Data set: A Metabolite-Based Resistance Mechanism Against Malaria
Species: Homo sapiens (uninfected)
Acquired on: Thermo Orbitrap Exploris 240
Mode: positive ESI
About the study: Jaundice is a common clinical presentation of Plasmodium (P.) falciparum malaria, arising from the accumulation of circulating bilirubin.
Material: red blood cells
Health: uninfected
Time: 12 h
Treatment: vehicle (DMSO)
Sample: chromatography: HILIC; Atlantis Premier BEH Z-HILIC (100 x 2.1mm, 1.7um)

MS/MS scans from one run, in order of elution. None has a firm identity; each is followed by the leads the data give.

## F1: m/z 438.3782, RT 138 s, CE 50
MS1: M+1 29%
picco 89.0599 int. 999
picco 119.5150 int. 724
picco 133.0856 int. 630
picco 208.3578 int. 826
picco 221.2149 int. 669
Ion formula probably C23H52NO6+. This scan alone may not settle the call.

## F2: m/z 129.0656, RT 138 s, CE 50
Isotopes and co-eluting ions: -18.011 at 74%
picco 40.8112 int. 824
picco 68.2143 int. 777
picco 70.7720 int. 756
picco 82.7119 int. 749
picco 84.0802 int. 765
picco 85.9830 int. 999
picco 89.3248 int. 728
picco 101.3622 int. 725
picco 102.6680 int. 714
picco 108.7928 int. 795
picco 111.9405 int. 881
Ion formula probably C5H9N2O2+. Much of the strong signal is not assigned to this ion.

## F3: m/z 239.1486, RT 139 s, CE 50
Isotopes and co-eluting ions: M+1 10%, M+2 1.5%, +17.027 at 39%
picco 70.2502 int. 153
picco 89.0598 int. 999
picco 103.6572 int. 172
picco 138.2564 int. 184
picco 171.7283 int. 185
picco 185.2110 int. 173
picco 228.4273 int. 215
The ion is C10H23O6+. This scan alone may not settle the call. Much of the strong signal is not assigned to this ion.

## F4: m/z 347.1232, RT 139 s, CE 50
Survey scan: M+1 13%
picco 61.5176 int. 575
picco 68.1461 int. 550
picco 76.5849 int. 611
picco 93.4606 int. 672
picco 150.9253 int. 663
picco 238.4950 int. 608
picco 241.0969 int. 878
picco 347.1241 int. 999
Ion formula probably C17H19N2O6+. This scan alone may not settle the call. Much of the strong signal is not assigned to this ion.

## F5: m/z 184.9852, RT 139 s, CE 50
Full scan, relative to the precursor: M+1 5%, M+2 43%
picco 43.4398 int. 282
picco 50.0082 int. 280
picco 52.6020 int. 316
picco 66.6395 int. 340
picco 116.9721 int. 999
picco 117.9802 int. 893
Likely inorganic or metal-containing ion. This scan alone may not settle the call.

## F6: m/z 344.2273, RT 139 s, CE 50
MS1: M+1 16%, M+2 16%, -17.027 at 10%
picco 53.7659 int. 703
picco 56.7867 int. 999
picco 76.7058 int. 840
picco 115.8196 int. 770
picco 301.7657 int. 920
Ion formula probably C14H34NO8+. This scan alone may not settle the call. Much of the strong signal is not assigned to this ion.

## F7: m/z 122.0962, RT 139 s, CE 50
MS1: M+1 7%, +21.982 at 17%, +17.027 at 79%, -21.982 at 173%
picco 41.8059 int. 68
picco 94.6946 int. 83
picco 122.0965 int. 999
The ion is C8H12N+. This scan alone may not settle the call.

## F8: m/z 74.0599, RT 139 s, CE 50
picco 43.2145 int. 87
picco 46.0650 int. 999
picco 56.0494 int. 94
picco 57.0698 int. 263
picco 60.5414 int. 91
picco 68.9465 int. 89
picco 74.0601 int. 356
Main product ions: 56.0494 C3H6N+, 46.0650 C2H8N+. C3H8NO+; most likely C3H7NO as [M+H]+. No structure assigned. The spectrum may be mixed.
Candidates for C3H7NO [M+H]+, with the chance of each: Dimethylformamide, CN(C)C=O 0.49; N-Methylacetamide, CNC(C)=O 0.11; something else 0.40

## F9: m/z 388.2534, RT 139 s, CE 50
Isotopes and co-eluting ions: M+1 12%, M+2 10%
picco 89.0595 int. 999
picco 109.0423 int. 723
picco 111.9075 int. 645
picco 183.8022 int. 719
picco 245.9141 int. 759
[M+NH4]+ of C16H34O9, probably Octaethylene glycol, OCCOCCOCCOCCOCCOCCOCCOCCO. Much of the strong signal is not assigned to this ion.

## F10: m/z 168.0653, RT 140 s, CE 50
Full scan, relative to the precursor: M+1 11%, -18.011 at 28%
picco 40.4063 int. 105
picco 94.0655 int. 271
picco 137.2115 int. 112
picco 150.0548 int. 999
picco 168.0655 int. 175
Main product ions: 150.0548 C8H8NO2+, 94.0655 C6H8N+. C8H10NO3+; most likely C8H9NO3 as [M+H]+. No structure assigned.
Candidates for C8H9NO3 [M+H]+, with the chance of each: Pyridoxal, Cc1ncc(CO)c(C=O)c1O 0.29; something else 0.71

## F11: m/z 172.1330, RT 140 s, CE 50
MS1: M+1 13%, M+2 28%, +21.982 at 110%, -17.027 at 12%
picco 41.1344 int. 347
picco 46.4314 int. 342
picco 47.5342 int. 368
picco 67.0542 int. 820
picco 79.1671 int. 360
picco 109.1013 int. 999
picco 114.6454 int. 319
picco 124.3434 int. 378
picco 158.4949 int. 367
The ion is C9H18NO2+. Much of the strong signal is not assigned to this ion.

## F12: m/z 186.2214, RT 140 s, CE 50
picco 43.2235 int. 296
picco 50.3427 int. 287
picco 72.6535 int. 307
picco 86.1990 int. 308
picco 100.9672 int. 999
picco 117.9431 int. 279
The ion is C12H28N+. This scan alone may not settle the call. Much of the strong signal is not assigned to this ion. The spectrum may be mixed.

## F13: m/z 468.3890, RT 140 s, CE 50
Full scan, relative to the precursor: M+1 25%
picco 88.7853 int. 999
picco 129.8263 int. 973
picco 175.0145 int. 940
Ion formula probably C24H54NO7+. This scan alone may not settle the call. Much of the strong signal is not assigned to this ion.

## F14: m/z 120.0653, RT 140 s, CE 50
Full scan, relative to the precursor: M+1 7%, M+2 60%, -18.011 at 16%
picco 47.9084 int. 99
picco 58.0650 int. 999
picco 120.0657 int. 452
C4H10NO3+; most likely C4H9NO3 as [M+H]+. No structure assigned.

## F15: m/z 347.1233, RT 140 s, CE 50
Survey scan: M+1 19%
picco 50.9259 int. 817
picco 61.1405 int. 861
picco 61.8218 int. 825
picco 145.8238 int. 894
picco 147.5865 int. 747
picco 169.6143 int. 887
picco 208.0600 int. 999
Ion formula probably C17H19N2O6+. Much of the strong signal is not assigned to this ion.

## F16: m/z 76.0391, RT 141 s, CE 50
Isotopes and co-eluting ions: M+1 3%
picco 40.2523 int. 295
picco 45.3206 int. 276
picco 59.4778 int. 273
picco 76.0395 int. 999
Ion formula probably C2H6NO2+. This scan alone may not settle the call.

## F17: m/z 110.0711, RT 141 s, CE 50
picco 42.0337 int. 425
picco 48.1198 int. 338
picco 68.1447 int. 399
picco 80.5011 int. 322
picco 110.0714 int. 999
The ion is C5H8N3+. This scan alone may not settle the call.

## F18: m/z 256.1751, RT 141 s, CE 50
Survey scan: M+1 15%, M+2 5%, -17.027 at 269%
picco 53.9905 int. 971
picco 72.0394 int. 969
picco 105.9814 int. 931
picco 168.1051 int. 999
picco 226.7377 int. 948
The ion is C10H26NO6+. Another ion of the same compound would help confirm this. Much of the strong signal is not assigned to this ion.

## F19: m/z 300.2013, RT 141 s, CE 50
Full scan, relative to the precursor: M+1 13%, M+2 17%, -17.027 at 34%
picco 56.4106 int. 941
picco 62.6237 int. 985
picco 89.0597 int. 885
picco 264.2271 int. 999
Ion formula probably C12H30NO7+. Another ion of the same compound would help confirm this. Much of the strong signal is not assigned to this ion.
